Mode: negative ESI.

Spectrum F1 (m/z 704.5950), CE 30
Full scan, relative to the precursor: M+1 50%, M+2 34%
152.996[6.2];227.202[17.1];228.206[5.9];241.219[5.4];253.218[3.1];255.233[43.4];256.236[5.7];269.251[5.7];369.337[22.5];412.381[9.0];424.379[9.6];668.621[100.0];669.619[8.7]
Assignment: Tentative formulas, best first: C41H83ClNO5-, score 0.10. RT 417 s.

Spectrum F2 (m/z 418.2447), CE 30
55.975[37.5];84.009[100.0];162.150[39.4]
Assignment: Best ion formula, uncertain: C20H36NO8-. RT 420 s.
Assigned peaks: m/z 84.009 C3H2NO2-; m/z 162.150 C8H20NO2-

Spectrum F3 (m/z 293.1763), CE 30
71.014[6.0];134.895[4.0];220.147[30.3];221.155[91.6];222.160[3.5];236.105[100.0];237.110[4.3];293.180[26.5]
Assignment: Tentative formulas, best first: C17H25O4-, score 0.80. If C17H25O4-: peaks explained: 221.155 C14H21O2-, 71.014 C3H3O2-. RT 420 s.

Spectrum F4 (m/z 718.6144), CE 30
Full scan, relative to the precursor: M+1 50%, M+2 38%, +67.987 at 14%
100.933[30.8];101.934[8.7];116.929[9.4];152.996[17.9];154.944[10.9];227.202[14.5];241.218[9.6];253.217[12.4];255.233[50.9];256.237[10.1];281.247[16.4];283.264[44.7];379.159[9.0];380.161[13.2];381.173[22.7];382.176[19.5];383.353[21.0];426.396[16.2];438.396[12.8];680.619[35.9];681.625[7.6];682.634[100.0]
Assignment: Likely formula C42H85NO5 ([M+Cl]-, ion C42H85ClNO5-). RT 430 s.
Assigned peaks: m/z 152.996 C4H6ClO4-; m/z 227.202 C14H27O2-; m/z 241.218 C15H29O2-; m/z 253.217 C16H29O2-; m/z 255.233 C16H31O2-; m/z 283.264 C18H35O2-; m/z 383.353 C24H47O3-; m/z 426.396 C26H52NO3-; m/z 682.634 C42H84NO5-

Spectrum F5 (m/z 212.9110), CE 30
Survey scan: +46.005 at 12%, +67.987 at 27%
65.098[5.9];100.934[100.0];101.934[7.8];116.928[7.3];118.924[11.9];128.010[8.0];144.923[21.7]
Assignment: Reads as inorganic or metal-containing ion. RT 429 s.

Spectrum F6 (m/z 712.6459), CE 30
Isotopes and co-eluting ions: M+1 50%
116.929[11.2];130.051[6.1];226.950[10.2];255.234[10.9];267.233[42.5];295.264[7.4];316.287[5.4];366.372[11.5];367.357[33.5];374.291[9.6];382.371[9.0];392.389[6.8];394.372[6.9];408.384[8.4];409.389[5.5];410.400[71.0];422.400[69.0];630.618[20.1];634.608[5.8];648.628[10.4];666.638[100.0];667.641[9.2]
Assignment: The ion is C43H86NO6-. Class: Sphingolipids. RT 404 s.
Assigned peaks: m/z 130.051 C5H8NO3-; m/z 267.233 C17H31O2-; m/z 295.264 C19H35O2-; m/z 367.357 C24H47O2-; m/z 374.291 C20H40NO5-; m/z 408.384 C26H50NO2-; m/z 410.400 C26H52NO2-; m/z 422.400 C27H52NO2-; m/z 630.618 C42H80NO2-

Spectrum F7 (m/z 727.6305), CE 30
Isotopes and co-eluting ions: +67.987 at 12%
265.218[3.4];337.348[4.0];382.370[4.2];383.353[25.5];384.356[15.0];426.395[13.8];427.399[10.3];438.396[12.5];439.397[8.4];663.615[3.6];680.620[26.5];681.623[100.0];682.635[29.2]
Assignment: Best ion formula, uncertain: C43H84NO7-. The selected precursor is its M+1 isotope peak. RT 422 s.

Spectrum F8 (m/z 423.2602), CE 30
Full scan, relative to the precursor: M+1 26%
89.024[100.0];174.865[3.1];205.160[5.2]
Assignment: Tentative formulas, best first: C20H39O9-, score 0.88. If C20H39O9-: main product ions: 205.160 C14H21O-, 89.024 C3H5O3-. RT 419 s.

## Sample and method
Species: Lacticaseibacillus casei
Mass spectrometer: Thermo Orbitrap Exploris 120
Preparation in this study: Cells grown overnight in MRS, treated with 1.5 mM H2O2 for 2 h at 37 C, washed, pelleted. UPLC (HSS T3 reversed phase) with Orbitrap Exploris 120, positive and negative modes, DDA.
Sample: medium: MRS; time: 2 hours; dose: 1.5 mM; treatment: hydrogen peroxide oxidative stress; material: bacterial cells; genotype: evolved strain; method: negative ion mode, reversed phase
Title: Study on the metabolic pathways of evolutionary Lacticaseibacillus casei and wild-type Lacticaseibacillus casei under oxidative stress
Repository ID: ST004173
